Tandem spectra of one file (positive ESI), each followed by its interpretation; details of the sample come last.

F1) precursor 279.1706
peak 70.0655 / 13 = C4H8N+
peak 80.0497 / 11 = C5H6N+
peak 81.0337 / 21 = C5H5O+
peak 84.0446 / 4 = C4H6NO+
peak 84.0810 / 42 = C5H10N+
peak 85.0650 / 4 = C5H9O+
peak 86.0966 / 9 = C5H12N+
peak 88.0759 / 4 = C4H10NO+
peak 104.0530 / 7
peak 120.0811 / 4 = C8H10N+
peak 122.0715 / 7
peak 130.0866 / 43 = C6H12NO2+
peak 133.0321 / 7
peak 150.0587 / 10
peak 158.0602 / 7
peak 200.1286 / 6 = C10H18NO3+ loss of C5H5N
peak 209.1288 / 4 = C11H17N2O2+ loss of C4H6O
peak 279.1706 / 100 = C15H23N2O3+ (precursor)
-> C15H23N2O3+; most likely C15H23N2O3 as [M]+. No structure assigned. (p = 0.82). Observed at 32 s.
Ranked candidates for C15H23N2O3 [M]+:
  0.21 CCCC(=O)NC(CCCC[n+]1ccccc1)C(=O)O (in silico)
  0.79 other

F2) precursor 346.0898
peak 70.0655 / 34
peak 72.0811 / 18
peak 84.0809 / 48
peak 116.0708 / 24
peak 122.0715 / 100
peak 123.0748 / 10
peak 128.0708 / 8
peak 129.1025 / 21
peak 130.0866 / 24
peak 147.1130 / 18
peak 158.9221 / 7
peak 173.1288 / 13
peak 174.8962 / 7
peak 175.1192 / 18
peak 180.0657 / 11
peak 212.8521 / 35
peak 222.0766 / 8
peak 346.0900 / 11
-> By mass alone: 147.1130 C6H15N2O2+, 130.0866 C6H12NO2+, 129.1025 C6H13N2O+, 128.0708 C6H10NO2+, 122.0715 C6H8N3+, 116.0708 C5H10NO2+, 84.0809 C5H10N+, 72.0811 C4H10N+, 70.0655 C4H8N+. Often a marker: 84.0809 (lysine or pipecolate immonium), 70.0655 (proline immonium); isomers are possible. Observed at 15 s.

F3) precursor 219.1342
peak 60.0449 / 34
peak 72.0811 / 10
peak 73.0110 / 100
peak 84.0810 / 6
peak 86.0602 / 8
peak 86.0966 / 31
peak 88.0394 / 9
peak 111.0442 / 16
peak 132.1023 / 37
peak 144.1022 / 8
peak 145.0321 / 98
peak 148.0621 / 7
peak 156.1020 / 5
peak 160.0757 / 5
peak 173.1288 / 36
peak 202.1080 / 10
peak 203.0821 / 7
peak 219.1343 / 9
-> Composition C9H19N2O4+; not identified further. Much of the strong signal is not assigned to this ion. Observed at 32 s.

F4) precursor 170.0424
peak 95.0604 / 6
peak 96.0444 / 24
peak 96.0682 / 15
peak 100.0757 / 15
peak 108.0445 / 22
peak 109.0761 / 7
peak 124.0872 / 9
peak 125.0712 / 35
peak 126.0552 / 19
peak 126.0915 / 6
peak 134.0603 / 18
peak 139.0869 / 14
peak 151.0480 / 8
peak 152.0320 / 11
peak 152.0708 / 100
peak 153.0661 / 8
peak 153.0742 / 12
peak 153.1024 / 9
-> Composition C5H9NNaO4+; not identified further. Observed at 15 s.

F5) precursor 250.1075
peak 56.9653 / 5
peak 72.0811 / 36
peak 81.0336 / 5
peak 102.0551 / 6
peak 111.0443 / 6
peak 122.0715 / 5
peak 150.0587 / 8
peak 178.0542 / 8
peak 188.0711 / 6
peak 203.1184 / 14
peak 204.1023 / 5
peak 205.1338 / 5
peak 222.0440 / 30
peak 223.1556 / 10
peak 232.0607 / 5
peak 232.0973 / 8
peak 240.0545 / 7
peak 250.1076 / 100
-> Ion formula probably C13H16NO4+. Observed at 33 s.

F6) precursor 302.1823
peak 70.0655 / 39 = C4H8N+
peak 72.0811 / 33 = C4H10N+
peak 84.0446 / 18 = C4H6NO+
peak 84.0810 / 66 = C5H10N+
peak 86.0966 / 31 = C5H12N+
peak 100.0758 / 41 = C5H10NO+
peak 102.0550 / 17 = C4H8NO2+
peak 116.0708 / 100 = C5H10NO2+
peak 118.0864 / 18 = C5H12NO2+
peak 129.1025 / 20 = C6H13N2O+
peak 130.0866 / 31 = C6H12NO2+
peak 133.0611 / 24 = C4H9N2O3+
peak 141.0663 / 31 = C6H9N2O2+
peak 143.1183 / 18 = C7H15N2O+
peak 159.0766 / 30 = C6H11N2O3+
peak 187.0718 / 18 = C7H11N2O4+
peak 189.1349 / 20 = C7H17N4O2+
peak 302.1835 / 24 = C12H24N5O4+ (precursor)
-> Ion formula probably C12H24N5O4+. (p = 0.57). Observed at 24 s.

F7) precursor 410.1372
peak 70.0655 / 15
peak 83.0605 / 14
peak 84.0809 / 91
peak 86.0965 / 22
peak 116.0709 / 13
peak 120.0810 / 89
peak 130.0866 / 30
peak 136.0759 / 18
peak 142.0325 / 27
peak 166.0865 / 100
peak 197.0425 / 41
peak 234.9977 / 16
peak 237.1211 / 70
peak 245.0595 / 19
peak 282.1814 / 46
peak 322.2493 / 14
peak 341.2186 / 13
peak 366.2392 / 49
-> By mass alone: 136.0759 C8H10NO+, 130.0866 C6H12NO2+, 120.0810 C8H10N+, 116.0709 C5H10NO2+, 86.0965 C5H12N+, 84.0809 C5H10N+, 83.0605 C4H7N2+, 70.0655 C4H8N+. Often a marker: 136.0759 (tyrosine immonium), 120.0810 (phenylalanine immonium), 86.0965 (leucine or isoleucine immonium); isomers are possible. Observed at 33 s.

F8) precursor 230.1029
peak 57.0704 / 15 = C4H9+
peak 70.0655 / 18 = C4H8N+
peak 72.0811 / 16 = C4H10N+
peak 84.0810 / 71 = C5H10N+
peak 86.0602 / 12 = C4H8NO+
peak 86.0966 / 11 = C5H12N+
peak 112.0759 / 12 = C6H10NO+
peak 116.0709 / 12 = C5H10NO2+
peak 126.0917 / 100 = C7H12NO+
peak 129.1026 / 41
peak 130.0866 / 19 = C6H12NO2+
peak 147.1132 / 15
peak 154.0865 / 8 = C8H12NO2+ loss of C2H4O3
peak 168.1022 / 22 = C9H14NO2+ loss of CH2O3
peak 200.0923 / 18 = C9H14NO4+ loss of CH2O
peak 212.0921 / 9 = C10H14NO4+ loss of H2O
peak 214.1078 / 35
peak 230.1023 / 12 = C10H16NO5+ (precursor)
-> Ion formula probably C10H16NO5+. Class: Carboxylic acids and derivatives. (p = 0.83). Observed at 31 s.

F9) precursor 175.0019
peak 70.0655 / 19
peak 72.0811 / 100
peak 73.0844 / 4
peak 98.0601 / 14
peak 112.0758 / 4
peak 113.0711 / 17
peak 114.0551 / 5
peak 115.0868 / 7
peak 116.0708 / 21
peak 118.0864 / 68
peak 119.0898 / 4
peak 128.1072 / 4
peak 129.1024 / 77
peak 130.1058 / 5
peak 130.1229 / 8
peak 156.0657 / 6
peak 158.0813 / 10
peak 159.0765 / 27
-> Composition C5H4KN4O+; not identified further. Another ion of the same compound would help confirm this. Much of the strong signal is not assigned to this ion. Observed at 20 s.

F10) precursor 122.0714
peak 54.0343 / 3 = C3H4N+ loss of C3H4N2
peak 67.0546 / 2
peak 79.0181 / 7
peak 80.0497 / 9 = C5H6N+ loss of CH2N2
peak 81.0450 / 77 = C4H5N2+ loss of C2H3N
peak 82.0483 / 4
peak 88.0233 / 2
peak 91.0543 / 2
peak 93.0699 / 3
peak 95.0492 / 9
peak 95.0605 / 2
peak 96.0445 / 3
peak 103.0544 / 2
peak 105.0700 / 2
peak 107.0731 / 9
peak 122.0716 / 100 = C6H8N3+ (precursor)
-> Composition C6H8N3+; not identified further. This scan alone may not settle the call. (p = 0.98). Observed at 26 s.

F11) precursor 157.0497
peak 55.0183 / 3
peak 67.0546 / 3
peak 70.0655 / 3
peak 83.0493 / 13 = C5H7O+ loss of C2H2O3
peak 84.0445 / 8
peak 98.0601 / 25
peak 111.0442 / 100 = C6H7O2+ loss of CH2O2
peak 112.0475 / 7
peak 112.0758 / 36
peak 129.0548 / 5 = C6H9O3+ loss of CO
peak 130.0866 / 2
peak 140.0709 / 20
-> C7H9O4+; most likely C7H8O4 as [M+H]+. No structure assigned. (p = 0.86). Observed at 35 s.

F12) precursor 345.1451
peak 70.0655 / 31 = C4H8N+
peak 72.0811 / 23 = C4H10N+
peak 84.0809 / 31 = C5H10N+
peak 86.0966 / 20 = C5H12N+
peak 91.0544 / 15 = C7H7+
peak 116.0708 / 25 = C5H10NO2+
peak 118.0654 / 71 = C8H8N+
peak 118.0865 / 13 = C5H12NO2+
peak 120.0810 / 60 = C8H10N+
peak 130.0866 / 15 = C6H12NO2+
peak 136.0762 / 48 = C8H10NO+
peak 156.0770 / 14
peak 164.0706 / 44 = C9H10NO2+
peak 165.0549 / 74 = C9H9O3+
peak 182.0817 / 100 = C9H12NO3+
peak 185.1658 / 11
peak 186.1127 / 13 = C9H16NO3+
peak 345.1450 / 15 = C18H21N2O5+ (precursor)
-> C18H21N2O5+; most likely C18H20N2O5 as [M+H]+. No structure assigned. (p = 0.89). Observed at 39 s.
Ranked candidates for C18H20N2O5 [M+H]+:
  0.13 NC(Cc1ccc(O)cc1)C(=O)OC(c1ccccc1)C(N)C(=O)O
  0.87 other

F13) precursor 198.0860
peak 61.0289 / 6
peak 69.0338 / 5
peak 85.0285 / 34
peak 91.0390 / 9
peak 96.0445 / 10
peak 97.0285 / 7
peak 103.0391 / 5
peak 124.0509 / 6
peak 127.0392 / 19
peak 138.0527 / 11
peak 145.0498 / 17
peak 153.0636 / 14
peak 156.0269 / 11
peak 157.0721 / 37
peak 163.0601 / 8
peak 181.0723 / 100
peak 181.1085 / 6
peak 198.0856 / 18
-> Precursor loses CH3NO to 153.0636. By mass alone: 127.0392 C6H7O3+, 124.0509 C5H6N3O+, 103.0391 C4H7O3+, 97.0285 C5H5O2+, 96.0445 C5H6NO+, 91.0390 C3H7O3+, 85.0285 C4H5O2+, 69.0338 C4H5O+, 61.0289 C2H5O2+. Observed at 19 s.

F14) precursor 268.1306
peak 81.0337 / 7 = C5H5O+
peak 81.0449 / 9 = C4H5N2+
peak 117.0548 / 7 = C5H9O3+
peak 122.0715 / 66 = C6H8N3+
peak 123.0749 / 12
peak 123.0792 / 69 = C6H9N3+•
peak 124.0872 / 100 = C6H10N3+
peak 125.0906 / 11
peak 142.0866 / 6 = C7H12NO2+
peak 144.0480 / 6
peak 145.0560 / 12
peak 146.0438 / 11
peak 151.0981 / 38
peak 153.0409 / 45
peak 222.1117 / 6
peak 238.1010 / 12
peak 251.1026 / 7 = C12H15N2O4+ loss of NH3
peak 268.1300 / 27 = C12H18N3O4+ (precursor)
-> Ion formula probably C12H18N3O4+. (p = 0.76). Observed at 34 s.

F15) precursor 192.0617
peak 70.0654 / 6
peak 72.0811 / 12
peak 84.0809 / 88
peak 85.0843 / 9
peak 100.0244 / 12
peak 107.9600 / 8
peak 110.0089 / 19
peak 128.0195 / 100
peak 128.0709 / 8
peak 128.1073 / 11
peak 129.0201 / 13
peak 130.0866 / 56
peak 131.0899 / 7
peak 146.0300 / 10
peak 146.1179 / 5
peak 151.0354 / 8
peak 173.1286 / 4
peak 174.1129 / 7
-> By mass alone: 128.0709 C6H10NO2+, 84.0809 C5H10N+, 72.0811 C4H10N+, 70.0654 C4H8N+. Often a marker: 84.0809 (lysine or pipecolate immonium); isomers are possible. Observed at 13 s.

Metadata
Sample origin: Homo sapiens
Instrument: Q Exactive
Study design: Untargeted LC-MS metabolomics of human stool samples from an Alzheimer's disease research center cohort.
Run details: material: stool
Dataset: U19 Stanford ADRC Samples
